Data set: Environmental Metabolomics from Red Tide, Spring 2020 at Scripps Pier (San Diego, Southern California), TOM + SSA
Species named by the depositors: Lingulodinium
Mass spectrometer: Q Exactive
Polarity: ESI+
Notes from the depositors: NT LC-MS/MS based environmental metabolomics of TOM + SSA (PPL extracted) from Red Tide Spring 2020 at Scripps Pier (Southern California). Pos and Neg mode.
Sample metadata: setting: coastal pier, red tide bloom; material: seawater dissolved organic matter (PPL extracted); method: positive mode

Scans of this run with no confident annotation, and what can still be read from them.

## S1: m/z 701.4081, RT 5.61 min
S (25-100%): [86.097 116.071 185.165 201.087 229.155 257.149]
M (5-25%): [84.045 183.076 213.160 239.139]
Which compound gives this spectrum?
Candidate ion formulas, none certain: C41H54FN4O5+ (score 0.37, explains 95%). By mass alone: 116.071 C5H10NO2+, 86.097 C5H12N+. Often a marker: 86.097 (leucine or isoleucine immonium); isomers are possible.

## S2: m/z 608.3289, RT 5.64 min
S (25-100%): [84.045 [C4H6NO+] 86.097 [C5H12N+] 102.055 [C4H8NO2+] 116.071 [C5H10NO2+] 120.081 143.118 [C7H15N2O+] 171.113 [C8H15N2O2+] 215.139 [C10H19N2O3+] 221.129 [C12H17N2O2+] 300.156 [C13H22N3O5+]]
What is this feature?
Ion formula probably C29H46N5O9+. Estimated probability 0.57.

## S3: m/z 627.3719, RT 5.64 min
S (25-100%): [86.097 [C5H12N+] 116.071 [C5H10NO2+] 120.081 213.123 [C10H17N2O3+] 226.119 [C10H16N3O3+] 241.118 [C11H17N2O4+] 341.182 [C15H25N4O5+] 369.177 [C16H25N4O6+] 454.266 [C21H36N5O6+] 482.261 [C22H36N5O7+]]
Which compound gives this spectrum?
Ion formula probably C29H51N6O9+. This ion alone may not settle the call. Estimated probability 0.56.

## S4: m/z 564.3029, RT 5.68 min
S (25-100%): [84.045 [C4H6NO+] 86.097 [C5H12N+] 116.071 [C5H10NO2+] 120.081 180.102 [C10H14NO2+] 254.114 [C11H16N3O4+] 305.150 [C16H21N2O4+]]
M (5-25%): [143.082 [C6H11N2O2+] 196.145 [C10H18N3O+] 272.124 [C11H18N3O5+]]
Annotation?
Ion formula probably C27H42N5O8+. Estimated probability 0.59.

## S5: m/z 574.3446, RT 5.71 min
S (25-100%): [86.097 [C5H12N+] 146.118 [C7H16NO2+] 173.129 [C8H17N2O2+] 201.123 [C9H17N2O3+] 229.118 [C10H17N2O4+] 298.140 [C13H20N3O5+]]
M (5-25%): [102.055 [C4H8NO2+] 116.071 [C5H10NO2+] 120.081 316.150 [C13H22N3O6+]]
Annotation?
Ion formula probably C26H48N5O9+. Estimated probability 0.57.

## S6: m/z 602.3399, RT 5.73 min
S (25-100%): [84.045 [C4H6NO+] 86.097 [C5H12N+] 116.071 [C5H10NO2+] 146.118 [C7H16NO2+] 215.139 [C10H19N2O3+] 243.134 [C11H19N2O4+]]
M (5-25%): [102.055 [C4H8NO2+] 120.081 211.144 [C11H19N2O2+] 229.155 [C11H21N2O3+]]
Which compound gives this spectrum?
Ion formula probably C27H48N5O10+. Estimated probability 0.59.

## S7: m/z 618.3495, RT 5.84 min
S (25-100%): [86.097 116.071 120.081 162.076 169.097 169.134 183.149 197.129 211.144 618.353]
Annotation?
By mass alone: 169.134 C9H17N2O+, 169.097 C8H13N2O2+, 162.076 C6H12NO4+, 116.071 C5H10NO2+.

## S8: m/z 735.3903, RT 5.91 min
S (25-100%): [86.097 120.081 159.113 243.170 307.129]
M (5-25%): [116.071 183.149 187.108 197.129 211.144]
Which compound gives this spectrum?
By mass alone: 159.113 C7H15N2O2+, 116.071 C5H10NO2+.

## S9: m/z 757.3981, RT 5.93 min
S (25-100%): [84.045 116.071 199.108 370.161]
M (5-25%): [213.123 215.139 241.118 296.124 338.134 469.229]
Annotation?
By mass alone: 116.071 C5H10NO2+.

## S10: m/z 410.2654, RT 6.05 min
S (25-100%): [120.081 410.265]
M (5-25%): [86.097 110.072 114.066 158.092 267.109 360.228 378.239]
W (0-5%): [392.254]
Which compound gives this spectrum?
Candidate ion formulas, none certain: C21H36N3O5+ (score 0.58, explains 82%). If right, neutral C21H35N3O5, [M+H]+. Under C21H36N3O5+: assigned ions: 392.254 C21H34N3O4+, 378.239 C20H32N3O4+, 360.228 C20H30N3O3+, 158.092 C6H12N3O2+, 114.066 C4H8N3O+, 110.072 C5H8N3+, 86.097 C5H12N+. Mass differences fit H2O to 392.254, CH4O to 378.239.

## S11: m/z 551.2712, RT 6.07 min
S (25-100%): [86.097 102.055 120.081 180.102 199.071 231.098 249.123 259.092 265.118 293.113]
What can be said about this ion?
By mass alone: 102.055 C4H8NO2+.

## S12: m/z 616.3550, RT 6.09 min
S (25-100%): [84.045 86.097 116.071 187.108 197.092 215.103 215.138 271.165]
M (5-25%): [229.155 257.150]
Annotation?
By mass alone: 116.071 C5H10NO2+.

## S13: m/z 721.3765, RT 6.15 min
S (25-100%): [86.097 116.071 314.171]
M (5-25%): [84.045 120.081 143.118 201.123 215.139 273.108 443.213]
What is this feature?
By mass alone: 143.118 C7H15N2O+, 116.071 C5H10NO2+.

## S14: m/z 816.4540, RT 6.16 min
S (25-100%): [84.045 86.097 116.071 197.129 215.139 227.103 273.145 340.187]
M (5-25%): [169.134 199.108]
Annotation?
By mass alone: 169.134 C9H17N2O+, 116.071 C5H10NO2+.

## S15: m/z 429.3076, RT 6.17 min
S (25-100%): [86.097 [C5H12N+]]
M (5-25%): [143.118 [C7H15N2O+] 146.118 [C7H16NO2+] 171.113 [C8H15N2O2+] 259.202 [C13H27N2O3+] 284.197 [C14H26N3O3+]]
W (0-5%): [84.045 90.056 116.071 239.176 [C13H23N2O2+]]
What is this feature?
Likely formula C21H40N4O5 ([M+H]+, ion C21H41N4O5+). Estimated probability 0.84.

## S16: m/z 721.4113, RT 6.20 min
S (25-100%): [86.097 [C5H12N+] 116.071 [C5H10NO2+] 314.171 [C14H24N3O5+]]
M (5-25%): [84.045 [C4H6NO+] 120.081 143.118 [C7H15N2O+] 197.129 [C10H17N2O2+] 215.139 [C10H19N2O3+] 243.134 [C11H19N2O4+] 413.240]
What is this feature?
Ion formula probably C35H57N6O10+. Estimated probability 0.53.

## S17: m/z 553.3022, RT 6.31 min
S (25-100%): [86.097 [C5H12N+] 120.081 136.076 [C8H10NO+] 215.139 [C10H19N2O3+] 217.134 [C13H17N2O+] 233.129 [C13H17N2O2+] 249.124 [C13H17N2O3+]]
M (5-25%): [146.118 [C7H16NO2+] 180.102 [C10H14NO2+] 261.123 [C14H17N2O3+]]
Best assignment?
Ion formula probably C30H41N4O6+. Estimated probability 0.56.

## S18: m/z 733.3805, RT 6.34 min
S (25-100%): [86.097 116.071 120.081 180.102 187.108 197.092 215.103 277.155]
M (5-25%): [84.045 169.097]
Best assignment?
By mass alone: 169.097 C8H13N2O2+, 116.071 C5H10NO2+.

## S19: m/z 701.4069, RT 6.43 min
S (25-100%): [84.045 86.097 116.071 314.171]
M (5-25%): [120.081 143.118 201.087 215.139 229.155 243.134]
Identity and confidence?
By mass alone: 143.118 C7H15N2O+, 116.071 C5H10NO2+.

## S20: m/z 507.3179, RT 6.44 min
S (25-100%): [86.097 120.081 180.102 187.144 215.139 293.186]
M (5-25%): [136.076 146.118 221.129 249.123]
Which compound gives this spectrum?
By mass alone: 146.118 C7H16NO2+, 136.076 C8H10NO+.

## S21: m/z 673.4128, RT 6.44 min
S (25-100%): [86.097 [C5H12N+] 116.071 [C5H10NO2+] 159.113 [C7H15N2O2+] 187.108 [C8H15N2O3+] 215.139 [C10H19N2O3+]]
M (5-25%): [84.045 [C4H6NO+] 120.081 201.123 [C9H17N2O3+] 229.119 415.219 [C18H31N4O7+]]
What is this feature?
Ion formula probably C31H57N6O10+. Estimated probability 0.57.

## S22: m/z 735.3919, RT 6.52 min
S (25-100%): [84.045 [C4H6NO+] 86.097 [C5H12N+] 116.071 [C5H10NO2+] 120.081 215.139 [C10H19N2O3+]]
M (5-25%): [84.081 [C5H10N+] 102.055 [C4H8NO2+] 201.087 [C8H13N2O4+] 243.133 [C11H19N2O4+] 277.118 [C14H17N2O4+]]
Annotation?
Ion formula probably C35H55N6O11+. This ion alone may not settle the call. Estimated probability 0.62.

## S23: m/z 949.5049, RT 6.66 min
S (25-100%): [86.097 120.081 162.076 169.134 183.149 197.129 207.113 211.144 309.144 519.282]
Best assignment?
By mass alone: 169.134 C9H17N2O+, 162.076 C6H12NO4+.

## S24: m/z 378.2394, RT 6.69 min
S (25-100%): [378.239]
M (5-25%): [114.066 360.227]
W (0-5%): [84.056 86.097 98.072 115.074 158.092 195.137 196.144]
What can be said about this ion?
By mass alone: 158.092 C6H12N3O2+, 114.066 C4H8N3O+, 98.072 C4H8N3+.

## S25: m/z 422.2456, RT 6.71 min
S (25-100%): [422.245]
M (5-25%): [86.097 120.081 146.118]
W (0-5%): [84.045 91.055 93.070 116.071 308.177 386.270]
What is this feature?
Mass differences fit HCl to 386.270. By mass alone: 146.118 C7H16NO2+, 116.071 C5H10NO2+, 93.070 C7H9+, 91.055 C7H7+. Often a marker: 91.055 (benzyl or tropylium); isomers are possible.

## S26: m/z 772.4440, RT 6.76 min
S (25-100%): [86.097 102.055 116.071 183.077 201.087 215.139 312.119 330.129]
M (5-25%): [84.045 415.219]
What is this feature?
By mass alone: 116.071 C5H10NO2+, 102.055 C4H8NO2+.

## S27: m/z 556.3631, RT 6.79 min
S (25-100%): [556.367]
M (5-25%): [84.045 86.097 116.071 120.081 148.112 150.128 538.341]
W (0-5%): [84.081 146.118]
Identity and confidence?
By mass alone: 150.128 C10H16N+, 148.112 C10H14N+, 146.118 C7H16NO2+, 116.071 C5H10NO2+.

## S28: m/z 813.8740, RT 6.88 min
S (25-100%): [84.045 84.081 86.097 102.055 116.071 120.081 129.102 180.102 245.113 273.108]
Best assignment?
By mass alone: 116.071 C5H10NO2+, 102.055 C4H8NO2+.

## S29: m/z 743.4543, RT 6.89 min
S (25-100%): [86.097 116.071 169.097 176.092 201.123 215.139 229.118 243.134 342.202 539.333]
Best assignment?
By mass alone: 169.097 C8H13N2O2+, 116.071 C5H10NO2+.

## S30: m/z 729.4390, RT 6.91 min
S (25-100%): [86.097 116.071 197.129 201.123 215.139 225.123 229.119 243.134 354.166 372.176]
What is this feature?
By mass alone: 116.071 C5H10NO2+.

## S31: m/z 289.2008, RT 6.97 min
S (25-100%): [85.065 [C5H9O+]]
M (5-25%): [81.070 [C6H9+] 93.070 [C7H9+] 95.086 [C7H11+] 105.070 [C8H9+] 119.086 [C9H11+] 161.132 [C12H17+] 203.143 [C14H19O+] 253.180 [C15H25O3+] 271.190 [C15H27O4+]]
Identity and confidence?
Likely formula C15H28O5 ([M+H]+, ion C15H29O5+). Estimated probability 0.86.

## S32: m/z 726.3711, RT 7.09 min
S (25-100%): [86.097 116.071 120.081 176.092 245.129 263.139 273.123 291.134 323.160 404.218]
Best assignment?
By mass alone: 116.071 C5H10NO2+.

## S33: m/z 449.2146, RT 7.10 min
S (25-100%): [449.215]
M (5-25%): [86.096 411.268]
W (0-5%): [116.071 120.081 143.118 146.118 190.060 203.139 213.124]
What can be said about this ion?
By mass alone: 146.118 C7H16NO2+, 143.118 C7H15N2O+, 116.071 C5H10NO2+, 86.096 C5H12N+. Often a marker: 86.096 (leucine or isoleucine immonium); isomers are possible.

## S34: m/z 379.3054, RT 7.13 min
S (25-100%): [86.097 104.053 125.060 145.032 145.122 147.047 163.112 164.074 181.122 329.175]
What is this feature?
By mass alone: 163.112 C11H15O+, 145.122 C8H17O2+, 125.060 C7H9O2+.
